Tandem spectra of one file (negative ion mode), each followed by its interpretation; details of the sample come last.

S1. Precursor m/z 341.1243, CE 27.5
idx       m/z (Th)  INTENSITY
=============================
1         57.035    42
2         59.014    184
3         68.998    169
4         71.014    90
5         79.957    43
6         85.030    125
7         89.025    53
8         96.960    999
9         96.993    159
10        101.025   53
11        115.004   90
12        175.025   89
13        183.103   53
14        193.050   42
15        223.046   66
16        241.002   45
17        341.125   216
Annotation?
Fragments with one fitting formula: 115.004 C4H3O4-, 101.025 C4H5O3-, 89.025 C3H5O3-, 85.030 C4H5O2-, 71.014 C3H3O2-, 59.014 C2H3O2-.

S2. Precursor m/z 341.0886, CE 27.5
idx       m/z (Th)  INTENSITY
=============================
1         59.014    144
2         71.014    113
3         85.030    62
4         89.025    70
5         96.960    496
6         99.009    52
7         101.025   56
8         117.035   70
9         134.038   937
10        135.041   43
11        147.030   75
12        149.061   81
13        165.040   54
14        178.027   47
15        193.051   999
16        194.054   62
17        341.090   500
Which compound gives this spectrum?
Fragments with one fitting formula: 147.030 C5H7O5-, 101.025 C4H5O3-, 99.009 C4H3O3-, 89.025 C3H5O3-, 85.030 C4H5O2-, 71.014 C3H3O2-, 59.014 C2H3O2-.

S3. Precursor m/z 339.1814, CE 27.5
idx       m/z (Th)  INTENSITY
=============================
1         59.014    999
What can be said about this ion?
C18H27O6-; most likely C18H28O6 as [M-H]-. No structure assigned.
Peak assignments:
59.014: C2H3O2-

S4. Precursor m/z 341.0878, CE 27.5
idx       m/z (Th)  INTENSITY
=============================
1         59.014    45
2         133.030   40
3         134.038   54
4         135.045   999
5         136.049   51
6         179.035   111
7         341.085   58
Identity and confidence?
Likely Caffeic acid 3-glucoside, O=C(O)C=Cc1ccc(O)c(OC2OC(CO)C(O)C(O)C2O)c1 or a close isomer (C15H18O9, [M-H]-).
Possible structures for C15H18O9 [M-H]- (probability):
Glucocaffeic acid, O=C(O)C=Cc1ccc(OC2OC(CO)C(O)C(O)C2O)c(O)c1, p=10%
Caffeic acid hexoside, O=C(C=Cc1ccc(O)c(O)c1)OC1OC(CO)C(O)C(O)C1O, p=10%
Caffeic acid 3-glucoside, O=C(O)C=Cc1ccc(O)c(OC2OC(CO)C(O)C(O)C2O)c1, p=6%
something else, p=74%
Peak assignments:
341.085: C15H17O9- precursor
179.035: C9H7O4-
135.045: C8H7O2-
133.030: C8H5O2-
59.014: C2H3O2-

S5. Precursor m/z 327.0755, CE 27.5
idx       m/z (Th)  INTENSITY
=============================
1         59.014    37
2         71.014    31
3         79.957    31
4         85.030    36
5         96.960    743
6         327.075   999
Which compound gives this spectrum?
Formula candidates: C11H19O9S-, score 0.62. Assuming C11H19O9S-: fragment formulas: 96.960 HO4S-, 85.030 C4H5O2-, 71.014 C3H3O2-, 59.014 C2H3O2-.

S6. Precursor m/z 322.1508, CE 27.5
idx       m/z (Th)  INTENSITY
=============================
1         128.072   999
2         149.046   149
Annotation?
Formula candidates: C13H24NO8-, score 0.65. Assuming C13H24NO8-: peaks explained: 149.046 C5H9O5-, 128.072 C6H10NO2-.

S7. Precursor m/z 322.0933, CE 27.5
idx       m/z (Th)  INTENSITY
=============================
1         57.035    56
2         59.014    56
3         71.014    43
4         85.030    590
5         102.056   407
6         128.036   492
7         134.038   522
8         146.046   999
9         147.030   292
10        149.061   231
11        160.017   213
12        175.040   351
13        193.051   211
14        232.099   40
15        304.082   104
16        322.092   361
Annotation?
Tentatively COc1cc(C=CC(=O)NC(CCC(=O)O)C(=O)O)ccc1O (C15H17NO7, [M-H]-). Likely class: Carboxylic acids and derivatives.
Possible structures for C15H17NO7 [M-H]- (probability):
COc1cc(C=CC(=O)NC(CCC(=O)O)C(=O)O)ccc1O, p=62%
something else, p=38%
Peak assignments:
322.092: C15H16NO7- precursor
304.082: C15H14NO6-
232.099: C13H14NO3-
193.051: C10H9O4-
175.040: C10H7O3-
149.061: C9H9O2-
147.030: C5H7O5-
146.046: C5H8NO4-
134.038: C8H6O2-•
128.036: C5H6NO3-
102.056: C4H8NO2-
85.030: C4H5O2-
71.014: C3H3O2-
59.014: C2H3O2-
57.035: C3H5O-

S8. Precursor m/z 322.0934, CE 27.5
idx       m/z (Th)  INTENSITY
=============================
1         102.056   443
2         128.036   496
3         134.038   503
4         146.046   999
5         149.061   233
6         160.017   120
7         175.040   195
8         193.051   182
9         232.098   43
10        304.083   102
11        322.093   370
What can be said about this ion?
Tentatively COc1cc(C=CC(=O)NC(CCC(=O)O)C(=O)O)ccc1O (C15H17NO7, [M-H]-). Likely class: Carboxylic acids and derivatives.
Possible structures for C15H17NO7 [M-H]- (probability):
COc1cc(C=CC(=O)NC(CCC(=O)O)C(=O)O)ccc1O, p=63%
something else, p=37%
Peak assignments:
322.093: C15H16NO7- precursor
304.083: C15H14NO6-
232.098: C13H14NO3-
193.051: C10H9O4-
175.040: C10H7O3-
149.061: C9H9O2-
146.046: C5H8NO4-
134.038: C8H6O2-•
128.036: C5H6NO3-
102.056: C4H8NO2-

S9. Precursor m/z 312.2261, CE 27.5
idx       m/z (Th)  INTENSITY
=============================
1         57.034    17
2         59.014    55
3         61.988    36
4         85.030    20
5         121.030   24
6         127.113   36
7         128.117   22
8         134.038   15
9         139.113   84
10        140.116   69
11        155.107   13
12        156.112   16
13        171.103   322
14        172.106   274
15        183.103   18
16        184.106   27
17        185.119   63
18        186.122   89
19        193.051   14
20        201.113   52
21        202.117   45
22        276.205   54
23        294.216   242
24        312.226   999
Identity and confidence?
Losses from the precursor: H2O to 294.216, 2 H2O to 276.205. Fragments with one fitting formula: 127.113 C8H15O-, 85.030 C4H5O2-, 59.014 C2H3O2-, 57.034 C3H5O-.

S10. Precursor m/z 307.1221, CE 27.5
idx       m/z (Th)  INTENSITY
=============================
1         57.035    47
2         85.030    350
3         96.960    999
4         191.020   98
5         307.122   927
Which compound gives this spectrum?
Formula candidates: C13H23O6S-, score 0.69. Top candidate: [M-H]- of C13H24O6S. Assuming C13H23O6S-: peaks explained: 96.960 HO4S-, 85.030 C4H5O2-, 57.035 C3H5O-.

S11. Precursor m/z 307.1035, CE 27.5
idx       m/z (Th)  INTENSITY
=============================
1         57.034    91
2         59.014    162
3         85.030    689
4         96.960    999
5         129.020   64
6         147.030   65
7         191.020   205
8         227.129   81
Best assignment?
Best ion formula, uncertain: C12H19O9-.
Peak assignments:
191.020: C6H7O7-
147.030: C5H7O5-
129.020: C5H5O4-
85.030: C4H5O2-
59.014: C2H3O2-
57.034: C3H5O-

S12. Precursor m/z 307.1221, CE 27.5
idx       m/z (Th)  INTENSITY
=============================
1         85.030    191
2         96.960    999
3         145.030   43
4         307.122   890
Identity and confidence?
Formula candidates: C13H23O6S-, score 0.74. Top candidate: [M-H]- of C13H24O6S. Assuming C13H23O6S-: main product ions: 145.030 C9H5O2-, 96.960 HO4S-, 85.030 C4H5O2-.

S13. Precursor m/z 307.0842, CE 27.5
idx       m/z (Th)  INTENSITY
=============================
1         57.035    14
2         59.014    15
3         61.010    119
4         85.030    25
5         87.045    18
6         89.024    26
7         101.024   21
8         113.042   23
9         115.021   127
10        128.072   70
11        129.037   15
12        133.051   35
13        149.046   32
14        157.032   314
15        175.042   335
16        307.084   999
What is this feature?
Losses from the precursor: C5H8O4 to 175.042. Fragments with one fitting formula: 149.046 C5H9O5-, 133.051 C5H9O4-, 128.072 C6H10NO2-, 101.024 C4H5O3-, 89.024 C3H5O3-, 87.045 C4H7O2-, 85.030 C4H5O2-.

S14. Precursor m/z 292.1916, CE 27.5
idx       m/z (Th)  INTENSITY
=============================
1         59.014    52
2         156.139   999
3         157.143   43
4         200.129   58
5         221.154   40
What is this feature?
Likely Nonivamide, CCCCCCCCC(=O)NCc1ccc(O)c(OC)c1 (C17H27NO3, [M-H]-). Likely class: Phenols.
Possible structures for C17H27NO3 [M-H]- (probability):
Nonivamide, CCCCCCCCC(=O)NCc1ccc(O)c(OC)c1, p=74%
Nordihydrocapsaicin, COc1cc(CNC(=O)CCCCCC(C)C)ccc1O, p=16%
something else, p=10%
Peak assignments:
221.154: C14H21O2-
200.129: C10H18NO3-
156.139: C9H18NO- (piece *NC(=O)CCCCCCCC)
59.014: C2H3O2-

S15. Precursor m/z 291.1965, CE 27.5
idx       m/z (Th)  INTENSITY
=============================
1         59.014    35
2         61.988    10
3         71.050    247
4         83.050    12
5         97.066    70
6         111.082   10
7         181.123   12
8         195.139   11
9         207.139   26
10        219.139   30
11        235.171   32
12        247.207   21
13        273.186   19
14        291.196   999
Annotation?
Probably FA 18:4;O, C18H28O3, as [M-H]-.
Peak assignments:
291.196: C18H27O3- precursor
273.186: C18H25O2-
247.207: C17H27O-
235.171: C15H23O2-
219.139: C14H19O2-
207.139: C13H19O2-
195.139: C12H19O2-
181.123: C11H17O2-
111.082: C7H11O-
97.066: C6H9O-
83.050: C5H7O-
71.050: C4H7O-
59.014: C2H3O2-

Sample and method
Source given for the study: Pithecellobium dulce
Acquired on: Q Exactive
Title: Reference metabolome of Pithecellobium dulce, several tissues, redundant spectra removed
